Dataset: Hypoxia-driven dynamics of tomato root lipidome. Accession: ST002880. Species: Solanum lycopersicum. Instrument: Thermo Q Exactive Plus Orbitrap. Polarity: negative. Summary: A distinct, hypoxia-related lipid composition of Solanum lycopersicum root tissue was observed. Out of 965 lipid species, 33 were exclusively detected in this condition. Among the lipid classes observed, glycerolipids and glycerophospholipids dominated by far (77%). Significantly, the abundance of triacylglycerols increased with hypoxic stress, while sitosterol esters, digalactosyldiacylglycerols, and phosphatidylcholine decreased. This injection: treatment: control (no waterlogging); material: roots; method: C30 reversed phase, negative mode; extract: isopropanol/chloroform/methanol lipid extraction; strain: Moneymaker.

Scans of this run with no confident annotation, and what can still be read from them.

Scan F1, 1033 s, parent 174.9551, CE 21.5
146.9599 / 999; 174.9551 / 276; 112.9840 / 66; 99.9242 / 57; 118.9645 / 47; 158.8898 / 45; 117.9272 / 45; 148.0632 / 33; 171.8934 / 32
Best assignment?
Reads as inorganic or metal-containing ion. (p = 0.80)

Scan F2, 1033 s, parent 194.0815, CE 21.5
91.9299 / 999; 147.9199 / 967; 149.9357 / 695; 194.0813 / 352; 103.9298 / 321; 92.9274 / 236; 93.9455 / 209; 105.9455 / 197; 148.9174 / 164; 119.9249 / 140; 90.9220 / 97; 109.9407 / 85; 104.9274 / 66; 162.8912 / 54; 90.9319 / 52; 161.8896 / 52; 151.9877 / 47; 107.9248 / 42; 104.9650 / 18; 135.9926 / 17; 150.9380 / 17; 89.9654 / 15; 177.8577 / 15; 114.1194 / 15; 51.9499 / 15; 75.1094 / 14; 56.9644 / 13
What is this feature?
Reads as inorganic or metal-containing ion. (p = 0.80) The spectrum may be mixed.

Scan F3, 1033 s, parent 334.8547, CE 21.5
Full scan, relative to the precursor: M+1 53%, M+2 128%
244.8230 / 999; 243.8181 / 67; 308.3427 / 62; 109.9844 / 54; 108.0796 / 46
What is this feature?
Reads as inorganic or metal-containing ion. A better scan would help confirm this. (p = 0.78)

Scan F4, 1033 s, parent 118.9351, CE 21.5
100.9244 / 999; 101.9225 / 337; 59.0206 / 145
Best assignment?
Reads as inorganic or metal-containing ion. A better scan would help confirm this. (p = 0.78) The spectrum may be mixed.

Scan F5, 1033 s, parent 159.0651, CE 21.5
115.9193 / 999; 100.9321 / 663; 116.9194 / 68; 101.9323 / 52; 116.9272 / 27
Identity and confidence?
Reads as inorganic or metal-containing ion. (p = 0.80) The spectrum may be mixed.

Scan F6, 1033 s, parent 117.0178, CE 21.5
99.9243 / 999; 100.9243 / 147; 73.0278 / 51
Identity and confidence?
Reads as inorganic or metal-containing ion. (p = 0.80) The spectrum may be mixed.

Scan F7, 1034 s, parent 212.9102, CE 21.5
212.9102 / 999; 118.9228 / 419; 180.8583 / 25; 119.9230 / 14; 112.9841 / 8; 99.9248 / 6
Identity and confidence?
Reads as inorganic or metal-containing ion. (p = 0.80)

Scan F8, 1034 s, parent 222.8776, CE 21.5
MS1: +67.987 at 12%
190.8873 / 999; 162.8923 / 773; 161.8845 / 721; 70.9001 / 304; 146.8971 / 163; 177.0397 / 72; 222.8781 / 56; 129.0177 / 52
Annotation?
Reads as inorganic or metal-containing ion. (p = 0.80)

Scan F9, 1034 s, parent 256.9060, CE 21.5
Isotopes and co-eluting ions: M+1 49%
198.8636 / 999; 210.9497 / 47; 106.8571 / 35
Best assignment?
Reads as inorganic or metal-containing ion. A better scan would help confirm this. (p = 0.78)

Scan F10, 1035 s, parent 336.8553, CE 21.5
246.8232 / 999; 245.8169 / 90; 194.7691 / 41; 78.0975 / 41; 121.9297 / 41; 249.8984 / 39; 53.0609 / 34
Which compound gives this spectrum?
Reads as inorganic or metal-containing ion. (p = 0.65)

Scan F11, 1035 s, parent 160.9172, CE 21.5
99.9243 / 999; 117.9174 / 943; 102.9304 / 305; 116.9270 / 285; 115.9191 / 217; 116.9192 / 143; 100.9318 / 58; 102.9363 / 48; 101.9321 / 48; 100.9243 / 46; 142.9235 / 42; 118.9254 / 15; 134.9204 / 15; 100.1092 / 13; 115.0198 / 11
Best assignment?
Reads as inorganic or metal-containing ion. (p = 0.80) The spectrum may be mixed.

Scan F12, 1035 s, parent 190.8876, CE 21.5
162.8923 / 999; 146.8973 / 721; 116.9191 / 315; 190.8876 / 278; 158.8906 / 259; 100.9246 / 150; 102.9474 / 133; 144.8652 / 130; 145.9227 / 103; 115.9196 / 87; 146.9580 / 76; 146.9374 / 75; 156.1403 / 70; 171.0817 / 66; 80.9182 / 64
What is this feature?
Reads as inorganic or metal-containing ion. (p = 0.80) The spectrum may be mixed.

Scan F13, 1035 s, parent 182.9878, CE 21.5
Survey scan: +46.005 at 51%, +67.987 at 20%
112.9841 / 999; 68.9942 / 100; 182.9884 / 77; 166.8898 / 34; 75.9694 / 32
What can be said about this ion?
Reads as inorganic or metal-containing ion. A better scan would help confirm this. (p = 0.78)

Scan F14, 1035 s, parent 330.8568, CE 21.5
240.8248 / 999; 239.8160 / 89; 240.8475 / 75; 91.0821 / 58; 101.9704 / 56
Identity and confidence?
Reads as inorganic or metal-containing ion. A better scan would help confirm this. (p = 0.78)

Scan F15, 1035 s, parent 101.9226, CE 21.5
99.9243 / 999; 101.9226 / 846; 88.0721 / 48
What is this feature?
Reads as inorganic or metal-containing ion. A better scan would help confirm this. (p = 0.78) The spectrum may be mixed.

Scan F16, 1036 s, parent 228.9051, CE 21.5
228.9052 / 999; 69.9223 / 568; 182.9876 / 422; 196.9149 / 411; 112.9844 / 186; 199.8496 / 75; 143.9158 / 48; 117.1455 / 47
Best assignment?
Reads as inorganic or metal-containing ion. (p = 0.80)

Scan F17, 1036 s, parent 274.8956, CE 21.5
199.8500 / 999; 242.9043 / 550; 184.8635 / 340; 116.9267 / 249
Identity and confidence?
Reads as inorganic or metal-containing ion. (p = 0.80)

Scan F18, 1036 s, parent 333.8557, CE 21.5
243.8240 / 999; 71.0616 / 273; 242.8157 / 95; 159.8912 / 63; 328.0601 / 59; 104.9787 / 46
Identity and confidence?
Reads as inorganic or metal-containing ion. (p = 0.80)

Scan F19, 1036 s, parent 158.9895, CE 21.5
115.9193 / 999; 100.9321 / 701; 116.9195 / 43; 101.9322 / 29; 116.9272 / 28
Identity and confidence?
Reads as inorganic or metal-containing ion. (p = 0.80) The spectrum may be mixed.
